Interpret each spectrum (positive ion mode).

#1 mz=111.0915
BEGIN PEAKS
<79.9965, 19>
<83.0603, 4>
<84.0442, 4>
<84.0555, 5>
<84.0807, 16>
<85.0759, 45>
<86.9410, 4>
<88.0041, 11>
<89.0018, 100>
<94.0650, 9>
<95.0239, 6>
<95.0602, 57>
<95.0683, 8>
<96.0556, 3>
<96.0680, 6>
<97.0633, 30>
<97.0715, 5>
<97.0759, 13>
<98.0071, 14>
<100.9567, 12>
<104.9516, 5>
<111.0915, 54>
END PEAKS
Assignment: Mass differences fit HCN to 84.0807. Main product ions: 95.0602 C5H7N2+, 85.0759 C4H9N2+, 84.0807 C5H10N+. Tentative composition C6H11N2+. Much of the strong signal is not assigned to this ion. It comes off at 11.2 min.

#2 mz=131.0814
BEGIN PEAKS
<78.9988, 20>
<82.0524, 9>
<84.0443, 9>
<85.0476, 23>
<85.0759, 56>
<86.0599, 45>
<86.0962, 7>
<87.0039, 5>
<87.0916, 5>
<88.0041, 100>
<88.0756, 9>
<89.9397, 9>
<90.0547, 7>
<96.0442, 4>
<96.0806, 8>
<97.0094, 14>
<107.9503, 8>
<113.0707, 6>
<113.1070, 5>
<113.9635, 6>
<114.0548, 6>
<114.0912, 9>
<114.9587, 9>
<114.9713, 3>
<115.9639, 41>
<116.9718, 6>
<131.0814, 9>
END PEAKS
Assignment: Mass differences fit CH3NO to 86.0599, CH2O2 to 85.0759. Fragments: 88.0756 C4H10NO+, 86.0599 C4H8NO+, 85.0759 C4H9N2+, 84.0443 C4H6NO+. Ion C5H11N2O2+, likely [M+H]+ of C5H10N2O2; structure open. Much of the strong signal is not assigned to this ion. It comes off at 11.2 min.

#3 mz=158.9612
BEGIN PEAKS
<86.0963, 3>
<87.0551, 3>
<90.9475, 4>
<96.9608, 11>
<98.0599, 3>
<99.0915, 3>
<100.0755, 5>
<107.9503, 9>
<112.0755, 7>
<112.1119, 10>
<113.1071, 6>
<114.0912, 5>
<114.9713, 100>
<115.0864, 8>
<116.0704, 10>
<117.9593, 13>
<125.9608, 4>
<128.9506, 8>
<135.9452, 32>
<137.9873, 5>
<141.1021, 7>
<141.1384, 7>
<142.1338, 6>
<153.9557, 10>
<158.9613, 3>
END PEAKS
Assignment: Likely iron adduct ion: FeC3H5NO3+. This scan alone may not settle the call. It comes off at 11.2 min.

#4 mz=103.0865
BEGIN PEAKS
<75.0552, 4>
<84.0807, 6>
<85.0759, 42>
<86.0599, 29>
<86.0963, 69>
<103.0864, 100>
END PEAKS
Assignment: Mass differences fit NH3 to 86.0599, H2O to 85.0759. Fragments: 86.0599 C4H8NO+, 85.0759 C4H9N2+, 75.0552 C2H7N2O+. Ion C4H11N2O+, likely [M+H]+ of C4H10N2O; structure open. It comes off at 11.2 min.

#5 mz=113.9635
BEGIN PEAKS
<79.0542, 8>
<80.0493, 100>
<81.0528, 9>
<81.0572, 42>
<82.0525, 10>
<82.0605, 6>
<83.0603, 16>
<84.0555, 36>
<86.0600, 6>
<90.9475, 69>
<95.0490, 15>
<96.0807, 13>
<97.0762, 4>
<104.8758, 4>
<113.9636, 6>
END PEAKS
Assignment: Not annotated. It comes off at 11.3 min.

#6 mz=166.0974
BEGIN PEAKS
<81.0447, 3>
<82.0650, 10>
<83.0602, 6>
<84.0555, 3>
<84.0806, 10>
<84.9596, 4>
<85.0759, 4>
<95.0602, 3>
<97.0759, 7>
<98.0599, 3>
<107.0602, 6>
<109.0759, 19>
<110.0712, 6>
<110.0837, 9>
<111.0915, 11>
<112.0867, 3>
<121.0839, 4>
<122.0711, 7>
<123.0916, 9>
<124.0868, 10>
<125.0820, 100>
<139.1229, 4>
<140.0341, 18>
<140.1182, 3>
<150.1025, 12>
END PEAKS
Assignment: Mass differences fit C2H2O to 124.0868. Tentative composition C8H12N3O+. This spectrum alone may not be enough to confirm it. Much of the strong signal is not assigned to this ion. It comes off at 11.3 min.

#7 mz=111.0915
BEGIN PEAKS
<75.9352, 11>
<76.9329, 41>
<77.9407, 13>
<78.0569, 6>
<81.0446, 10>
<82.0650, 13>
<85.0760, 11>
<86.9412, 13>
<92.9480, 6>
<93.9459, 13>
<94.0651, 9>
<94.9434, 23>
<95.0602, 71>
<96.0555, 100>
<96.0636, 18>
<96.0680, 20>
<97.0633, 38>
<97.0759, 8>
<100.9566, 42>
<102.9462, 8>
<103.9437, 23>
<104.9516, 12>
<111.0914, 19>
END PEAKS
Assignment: Assigned ions: 95.0602 C5H7N2+, 85.0760 C4H9N2+, 82.0650 C5H8N+, 81.0446 C4H5N2+. Tentative composition C6H11N2+. Much of the strong signal is not assigned to this ion. It comes off at 11.3 min.

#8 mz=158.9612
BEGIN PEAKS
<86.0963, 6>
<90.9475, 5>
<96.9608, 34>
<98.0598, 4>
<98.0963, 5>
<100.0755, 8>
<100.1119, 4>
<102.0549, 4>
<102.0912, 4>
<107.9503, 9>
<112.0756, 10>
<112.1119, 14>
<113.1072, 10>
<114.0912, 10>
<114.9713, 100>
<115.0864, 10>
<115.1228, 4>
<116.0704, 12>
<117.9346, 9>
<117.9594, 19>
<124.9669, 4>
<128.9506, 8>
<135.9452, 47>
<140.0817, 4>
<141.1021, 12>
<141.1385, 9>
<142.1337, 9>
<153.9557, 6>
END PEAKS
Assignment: Likely iron adduct ion: FeC3H5NO3+. This scan alone may not settle the call. It comes off at 11.3 min.

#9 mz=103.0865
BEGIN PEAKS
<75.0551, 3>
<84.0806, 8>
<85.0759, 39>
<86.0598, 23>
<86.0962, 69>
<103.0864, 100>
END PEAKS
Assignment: Mass differences fit NH3 to 86.0598, H2O to 85.0759. Peaks explained: 86.0598 C4H8NO+, 85.0759 C4H9N2+, 75.0551 C2H7N2O+. Ion C4H11N2O+, likely [M+H]+ of C4H10N2O; structure open. It comes off at 11.4 min.

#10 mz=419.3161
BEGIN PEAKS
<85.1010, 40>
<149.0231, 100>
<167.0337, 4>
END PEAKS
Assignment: Main product ions: 149.0231 C8H5O3+, 85.1010 C6H13+. Ion C26H43O4+, likely [M+H]+ of C26H42O4; structure open. Class: Benzene and substituted derivatives. It comes off at 11.4 min.
Possible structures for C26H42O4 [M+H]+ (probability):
- Diisononyl phthalate, CC(C)CCCCCCOC(=O)c1ccccc1C(=O)OCCCCCCC(C)C, p=0.30
- Bis(3,5,5-trimethylhexyl) phthalate, CC(CCOC(=O)c1ccccc1C(=O)OCCC(C)CC(C)(C)C)CC(C)(C)C, p=0.06
- Dinonyl phthalate, CCCCCCCCCOC(=O)c1ccccc1C(=O)OCCCCCCCCC, p=0.05
- not listed, p=0.59

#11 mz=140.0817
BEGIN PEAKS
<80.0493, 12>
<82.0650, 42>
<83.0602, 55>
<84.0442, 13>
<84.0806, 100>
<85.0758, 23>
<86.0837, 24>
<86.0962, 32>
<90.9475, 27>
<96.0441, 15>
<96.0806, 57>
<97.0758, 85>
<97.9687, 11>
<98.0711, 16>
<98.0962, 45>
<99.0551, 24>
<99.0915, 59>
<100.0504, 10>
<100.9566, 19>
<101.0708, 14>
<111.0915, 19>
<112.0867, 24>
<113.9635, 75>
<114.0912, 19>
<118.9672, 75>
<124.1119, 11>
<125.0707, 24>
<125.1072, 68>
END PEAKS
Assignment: Mass differences fit CO to 112.0867, C2H2O to 98.0711, HNCO to 97.0758. Tentative composition C6H10N3O+. It comes off at 11.4 min.

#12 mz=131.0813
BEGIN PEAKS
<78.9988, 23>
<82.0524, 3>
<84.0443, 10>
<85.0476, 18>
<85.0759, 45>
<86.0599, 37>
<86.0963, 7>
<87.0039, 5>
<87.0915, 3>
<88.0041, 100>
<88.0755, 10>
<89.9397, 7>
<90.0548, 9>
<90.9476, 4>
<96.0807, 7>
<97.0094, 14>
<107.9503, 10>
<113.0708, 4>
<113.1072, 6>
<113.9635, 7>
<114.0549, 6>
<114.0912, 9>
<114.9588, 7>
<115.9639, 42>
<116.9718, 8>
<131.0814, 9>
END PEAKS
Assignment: Mass differences fit HNCO to 88.0755, CH3NO to 86.0599, CH2O2 to 85.0759. Peaks explained: 114.0549 C5H8NO2+, 90.0548 C3H8NO2+, 88.0755 C4H10NO+, 86.0599 C4H8NO+, 85.0759 C4H9N2+, 84.0443 C4H6NO+. Ion C5H11N2O2+, likely [M+H]+ of C5H10N2O2; structure open. Much of the strong signal is not assigned to this ion. It comes off at 11.4 min.

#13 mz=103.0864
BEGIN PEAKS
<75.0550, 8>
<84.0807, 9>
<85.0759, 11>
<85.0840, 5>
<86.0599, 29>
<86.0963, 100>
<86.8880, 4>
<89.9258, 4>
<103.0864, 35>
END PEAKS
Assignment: Mass differences fit NH3 to 86.0599, H2O to 85.0759. Main product ions: 86.0599 C4H8NO+, 85.0759 C4H9N2+, 75.0550 C2H7N2O+. Ion C4H11N2O+, likely [M+H]+ of C4H10N2O; structure open. Much of the strong signal is not assigned to this ion. It comes off at 11.4 min.

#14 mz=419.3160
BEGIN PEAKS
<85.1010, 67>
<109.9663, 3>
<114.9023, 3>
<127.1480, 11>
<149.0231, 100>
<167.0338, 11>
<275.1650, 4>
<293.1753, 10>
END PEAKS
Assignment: Main product ions: 149.0231 C8H5O3+, 127.1480 C9H19+, 85.1010 C6H13+. Likely Diisononyl phthalate, CC(C)CCCCCCOC(=O)c1ccccc1C(=O)OCCCCCCC(C)C or a close isomer (C26H42O4, [M+H]+). Class: Benzene and substituted derivatives. It comes off at 11.4 min.
Possible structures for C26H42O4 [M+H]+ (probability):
- Diisononyl phthalate, CC(C)CCCCCCOC(=O)c1ccccc1C(=O)OCCCCCCC(C)C, p=0.36
- Bis(3,5,5-trimethylhexyl) phthalate, CC(CCOC(=O)c1ccccc1C(=O)OCCC(C)CC(C)(C)C)CC(C)(C)C, p=0.08
- not listed, p=0.56

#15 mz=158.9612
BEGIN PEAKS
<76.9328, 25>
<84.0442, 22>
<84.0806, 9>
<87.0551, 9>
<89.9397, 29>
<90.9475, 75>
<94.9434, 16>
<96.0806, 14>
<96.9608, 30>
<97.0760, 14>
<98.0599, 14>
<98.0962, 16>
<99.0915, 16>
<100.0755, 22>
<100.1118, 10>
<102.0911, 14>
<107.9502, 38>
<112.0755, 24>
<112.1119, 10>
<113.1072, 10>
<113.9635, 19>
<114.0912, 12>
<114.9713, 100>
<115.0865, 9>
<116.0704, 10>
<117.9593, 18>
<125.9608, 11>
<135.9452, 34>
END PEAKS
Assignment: Likely iron adduct ion: FeC3H5NO3+. It comes off at 11.5 min.

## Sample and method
MS platform: Orbitrap Fusion
Run details: method: positive mode, Orbitrap Fusion; run type: standard; material: globomycin standard
Title: Globomycin standard mass spectrums positive and negative mode MS and MS/MS
Keywords: Globomycin standard
